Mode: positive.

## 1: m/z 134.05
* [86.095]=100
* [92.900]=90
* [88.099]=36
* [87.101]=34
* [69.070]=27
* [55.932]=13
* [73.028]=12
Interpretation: Likely inorganic or metal-containing ion. This scan alone may not settle the call. Eluted at 2.0 min.

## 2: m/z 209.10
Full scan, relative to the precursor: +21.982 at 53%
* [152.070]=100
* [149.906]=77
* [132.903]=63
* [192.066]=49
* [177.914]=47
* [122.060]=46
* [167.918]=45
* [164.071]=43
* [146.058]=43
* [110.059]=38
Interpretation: Likely inorganic or metal-containing ion. This scan alone may not settle the call. Eluted at 2.1 min.

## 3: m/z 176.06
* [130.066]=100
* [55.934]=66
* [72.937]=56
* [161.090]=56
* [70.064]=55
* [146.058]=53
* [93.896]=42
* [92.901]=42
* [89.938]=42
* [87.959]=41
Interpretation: Likely inorganic or metal-containing ion. This scan alone may not settle the call. Eluted at 2.1 min.

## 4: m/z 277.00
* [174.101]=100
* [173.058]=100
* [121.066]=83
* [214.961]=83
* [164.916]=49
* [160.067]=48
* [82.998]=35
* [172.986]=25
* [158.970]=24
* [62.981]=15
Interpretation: Likely inorganic or metal-containing ion. This scan alone may not settle the call. Eluted at 2.1 min.

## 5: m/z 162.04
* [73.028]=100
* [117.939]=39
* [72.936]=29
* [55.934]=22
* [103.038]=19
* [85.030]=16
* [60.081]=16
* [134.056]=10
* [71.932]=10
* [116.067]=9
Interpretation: Low-mass fragments fit 73.028 C3H5O2+. Eluted at 2.0 min.

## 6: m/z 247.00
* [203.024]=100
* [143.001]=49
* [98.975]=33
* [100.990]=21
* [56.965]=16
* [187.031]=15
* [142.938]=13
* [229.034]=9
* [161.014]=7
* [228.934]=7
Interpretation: Likely inorganic or metal-containing ion. This scan alone may not settle the call. Eluted at 2.0 min.

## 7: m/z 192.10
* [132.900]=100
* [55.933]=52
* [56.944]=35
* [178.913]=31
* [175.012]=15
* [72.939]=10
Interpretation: Likely inorganic or metal-containing ion. Eluted at 2.0 min.

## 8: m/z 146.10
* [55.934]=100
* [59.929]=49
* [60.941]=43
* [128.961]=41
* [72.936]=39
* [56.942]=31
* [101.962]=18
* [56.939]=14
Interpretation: Likely inorganic or metal-containing ion. This scan alone may not settle the call. Eluted at 2.0 min.

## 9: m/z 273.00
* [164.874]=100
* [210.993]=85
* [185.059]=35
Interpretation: Likely inorganic or metal-containing ion. This scan alone may not settle the call. Eluted at 2.1 min.

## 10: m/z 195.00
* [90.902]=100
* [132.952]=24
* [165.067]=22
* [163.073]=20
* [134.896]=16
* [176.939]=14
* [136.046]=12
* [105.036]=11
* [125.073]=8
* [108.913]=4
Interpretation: Likely inorganic or metal-containing ion. Eluted at 2.1 min.

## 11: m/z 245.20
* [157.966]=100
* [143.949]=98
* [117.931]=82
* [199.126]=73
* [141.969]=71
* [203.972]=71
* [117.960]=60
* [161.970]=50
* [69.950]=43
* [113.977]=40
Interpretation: Likely inorganic or metal-containing ion. Eluted at 2.0 min.

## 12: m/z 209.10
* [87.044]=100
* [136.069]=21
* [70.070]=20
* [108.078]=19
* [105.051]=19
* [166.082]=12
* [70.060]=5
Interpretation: Likely inorganic or metal-containing ion. This scan alone may not settle the call. Eluted at 2.0 min.

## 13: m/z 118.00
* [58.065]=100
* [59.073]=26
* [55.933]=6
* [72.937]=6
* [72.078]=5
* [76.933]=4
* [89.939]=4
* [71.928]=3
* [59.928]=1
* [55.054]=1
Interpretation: Likely inorganic or metal-containing ion. This scan alone may not settle the call. Eluted at 2.0 min.

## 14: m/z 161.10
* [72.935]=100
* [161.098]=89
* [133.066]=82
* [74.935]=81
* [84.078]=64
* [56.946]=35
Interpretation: Likely inorganic or metal-containing ion. This scan alone may not settle the call. Eluted at 2.0 min.

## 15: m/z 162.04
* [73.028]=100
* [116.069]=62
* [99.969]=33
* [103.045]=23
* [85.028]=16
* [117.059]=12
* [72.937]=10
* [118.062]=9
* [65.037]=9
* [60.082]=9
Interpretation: Low-mass fragments fit 85.028 C4H5O2+, 73.028 C3H5O2+. Eluted at 2.1 min.

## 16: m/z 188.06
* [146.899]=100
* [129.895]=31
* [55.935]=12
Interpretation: Likely inorganic or metal-containing ion. Eluted at 2.1 min.

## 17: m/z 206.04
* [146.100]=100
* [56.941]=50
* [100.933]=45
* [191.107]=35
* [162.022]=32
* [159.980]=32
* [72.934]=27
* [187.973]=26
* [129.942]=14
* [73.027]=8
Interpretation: Likely inorganic or metal-containing ion. This scan alone may not settle the call. Eluted at 2.0 min.

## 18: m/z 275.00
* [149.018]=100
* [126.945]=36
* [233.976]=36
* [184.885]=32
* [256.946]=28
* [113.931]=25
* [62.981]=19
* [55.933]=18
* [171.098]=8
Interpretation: Likely inorganic or metal-containing ion. This scan alone may not settle the call. The spectrum may be mixed. Eluted at 2.1 min.

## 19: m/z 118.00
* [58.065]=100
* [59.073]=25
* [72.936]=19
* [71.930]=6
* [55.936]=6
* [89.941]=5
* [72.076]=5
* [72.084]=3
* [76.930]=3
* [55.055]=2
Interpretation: Likely inorganic or metal-containing ion. This scan alone may not settle the call. Eluted at 2.1 min.

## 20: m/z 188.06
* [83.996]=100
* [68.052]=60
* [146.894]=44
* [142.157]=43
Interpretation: Likely inorganic or metal-containing ion. This scan alone may not settle the call. Eluted at 2.0 min.

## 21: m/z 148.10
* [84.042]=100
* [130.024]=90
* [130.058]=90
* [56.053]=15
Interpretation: Likely inorganic or metal-containing ion. This scan alone may not settle the call. Eluted at 2.0 min.

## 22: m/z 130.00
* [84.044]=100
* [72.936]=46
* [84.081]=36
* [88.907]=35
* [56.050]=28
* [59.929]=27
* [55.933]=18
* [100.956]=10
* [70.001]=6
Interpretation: Likely inorganic or metal-containing ion. This scan alone may not settle the call. Eluted at 2.1 min.

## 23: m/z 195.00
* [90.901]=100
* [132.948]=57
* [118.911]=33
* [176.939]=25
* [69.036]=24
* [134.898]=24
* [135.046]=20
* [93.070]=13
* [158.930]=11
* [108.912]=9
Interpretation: Likely inorganic or metal-containing ion. Eluted at 2.0 min.

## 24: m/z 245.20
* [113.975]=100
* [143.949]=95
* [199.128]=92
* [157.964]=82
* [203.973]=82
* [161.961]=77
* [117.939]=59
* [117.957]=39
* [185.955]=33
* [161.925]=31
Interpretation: Likely inorganic or metal-containing ion. This scan alone may not settle the call. Eluted at 2.1 min.

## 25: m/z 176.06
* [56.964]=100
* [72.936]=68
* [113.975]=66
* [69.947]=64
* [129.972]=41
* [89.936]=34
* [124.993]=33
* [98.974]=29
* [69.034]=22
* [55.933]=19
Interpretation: Likely inorganic or metal-containing ion. This scan alone may not settle the call. Eluted at 2.0 min.

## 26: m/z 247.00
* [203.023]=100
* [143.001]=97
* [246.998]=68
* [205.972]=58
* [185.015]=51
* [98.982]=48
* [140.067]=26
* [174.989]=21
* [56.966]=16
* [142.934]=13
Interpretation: Likely inorganic or metal-containing ion. This scan alone may not settle the call. Eluted at 2.1 min.

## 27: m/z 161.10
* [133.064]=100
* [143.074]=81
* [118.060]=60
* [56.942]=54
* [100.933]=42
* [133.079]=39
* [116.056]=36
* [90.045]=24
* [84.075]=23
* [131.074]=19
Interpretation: Likely inorganic or metal-containing ion. This scan alone may not settle the call. Eluted at 2.1 min.

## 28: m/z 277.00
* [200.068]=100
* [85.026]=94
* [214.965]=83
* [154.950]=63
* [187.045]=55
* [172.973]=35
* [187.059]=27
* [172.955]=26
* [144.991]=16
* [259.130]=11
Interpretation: Likely inorganic or metal-containing ion. This scan alone may not settle the call. The spectrum may be mixed. Eluted at 2.0 min.

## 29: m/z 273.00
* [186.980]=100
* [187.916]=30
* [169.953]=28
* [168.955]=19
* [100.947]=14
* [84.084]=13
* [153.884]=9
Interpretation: Likely inorganic or metal-containing ion. This scan alone may not settle the call. Eluted at 2.0 min.

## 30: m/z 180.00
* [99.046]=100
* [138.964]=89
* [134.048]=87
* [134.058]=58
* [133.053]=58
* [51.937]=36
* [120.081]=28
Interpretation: Likely inorganic or metal-containing ion. This scan alone may not settle the call. Eluted at 2.1 min.

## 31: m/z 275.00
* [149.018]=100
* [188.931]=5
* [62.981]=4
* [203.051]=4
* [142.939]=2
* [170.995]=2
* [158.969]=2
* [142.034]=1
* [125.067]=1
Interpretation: Likely inorganic or metal-containing ion. This scan alone may not settle the call. Eluted at 2.0 min.

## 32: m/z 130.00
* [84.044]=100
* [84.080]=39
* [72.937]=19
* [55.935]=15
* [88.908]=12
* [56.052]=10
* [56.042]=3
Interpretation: Likely inorganic or metal-containing ion. This scan alone may not settle the call. Eluted at 2.0 min.

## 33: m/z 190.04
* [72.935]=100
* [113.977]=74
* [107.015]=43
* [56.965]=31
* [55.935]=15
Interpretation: Likely inorganic or metal-containing ion. This scan alone may not settle the call. Eluted at 2.0 min.

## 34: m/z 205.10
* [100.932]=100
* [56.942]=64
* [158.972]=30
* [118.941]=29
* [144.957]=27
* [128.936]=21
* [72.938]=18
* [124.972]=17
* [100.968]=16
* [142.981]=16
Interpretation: Likely inorganic or metal-containing ion. Eluted at 2.1 min.

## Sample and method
Sample origin: Mus musculus
Instrument: ABI Sciex 5600 TripleTOF
Preparation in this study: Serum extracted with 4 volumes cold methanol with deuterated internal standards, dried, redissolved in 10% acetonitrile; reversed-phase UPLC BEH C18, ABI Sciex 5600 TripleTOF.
This injection: genotype: Ahr knockout (Ahr-/-); treatment: none (chow diet); material: serum; chromatography: Reversed phase; ACQUITY UPLC BEH C18 (100 x 2.1mm,1.7um)
Study: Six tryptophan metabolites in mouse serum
